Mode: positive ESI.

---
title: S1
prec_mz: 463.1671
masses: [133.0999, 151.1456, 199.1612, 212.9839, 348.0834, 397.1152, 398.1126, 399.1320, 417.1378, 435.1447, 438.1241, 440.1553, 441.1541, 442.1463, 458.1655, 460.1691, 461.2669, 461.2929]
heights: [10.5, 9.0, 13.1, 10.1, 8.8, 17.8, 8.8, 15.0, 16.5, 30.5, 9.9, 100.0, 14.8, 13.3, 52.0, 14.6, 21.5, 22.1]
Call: Fragments with one fitting formula: 133.0999 C10H13+. No confident formula. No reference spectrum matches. Retention time: 330 s.

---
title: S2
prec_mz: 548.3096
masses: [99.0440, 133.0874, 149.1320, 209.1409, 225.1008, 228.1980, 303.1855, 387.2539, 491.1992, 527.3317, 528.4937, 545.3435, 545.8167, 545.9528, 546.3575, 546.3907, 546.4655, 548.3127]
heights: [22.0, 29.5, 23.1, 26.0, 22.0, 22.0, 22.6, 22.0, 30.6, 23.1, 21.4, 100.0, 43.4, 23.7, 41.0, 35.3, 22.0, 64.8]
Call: Fragments with one fitting formula: 149.1320 C11H17+, 99.0440 C5H7O2+. No confident formula. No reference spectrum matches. Retention time: 336 s.

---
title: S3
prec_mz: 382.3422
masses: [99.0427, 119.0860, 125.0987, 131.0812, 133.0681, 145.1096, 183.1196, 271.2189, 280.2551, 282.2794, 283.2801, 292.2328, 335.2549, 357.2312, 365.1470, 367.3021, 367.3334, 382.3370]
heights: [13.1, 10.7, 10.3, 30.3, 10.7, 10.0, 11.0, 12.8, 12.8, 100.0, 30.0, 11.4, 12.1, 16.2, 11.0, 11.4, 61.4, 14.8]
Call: Fragments with one fitting formula: 131.0812 C5H11N2O2+. No confident formula. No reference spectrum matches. Retention time: 342 s.

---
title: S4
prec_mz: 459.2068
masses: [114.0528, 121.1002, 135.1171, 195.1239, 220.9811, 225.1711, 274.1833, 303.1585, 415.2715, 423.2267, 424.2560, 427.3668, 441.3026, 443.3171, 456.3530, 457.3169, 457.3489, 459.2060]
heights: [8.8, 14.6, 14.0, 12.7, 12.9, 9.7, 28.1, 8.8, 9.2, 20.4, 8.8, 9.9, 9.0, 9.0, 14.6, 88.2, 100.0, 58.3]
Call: Precursor loses HCl to 423.2267. Fragments with one fitting formula: 121.1002 C9H13+. No confident formula. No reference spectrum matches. Retention time: 405 s.

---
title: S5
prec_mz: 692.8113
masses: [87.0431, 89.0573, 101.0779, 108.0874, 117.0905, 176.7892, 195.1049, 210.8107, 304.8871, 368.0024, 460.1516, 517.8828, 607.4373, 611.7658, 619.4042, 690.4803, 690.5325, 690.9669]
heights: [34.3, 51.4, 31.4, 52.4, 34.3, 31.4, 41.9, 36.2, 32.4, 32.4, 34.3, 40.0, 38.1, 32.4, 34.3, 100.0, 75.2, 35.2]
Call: Fragments with one fitting formula: 117.0905 C6H13O2+, 87.0431 C4H7O2+. No confident formula. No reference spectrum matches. Retention time: 548 s.
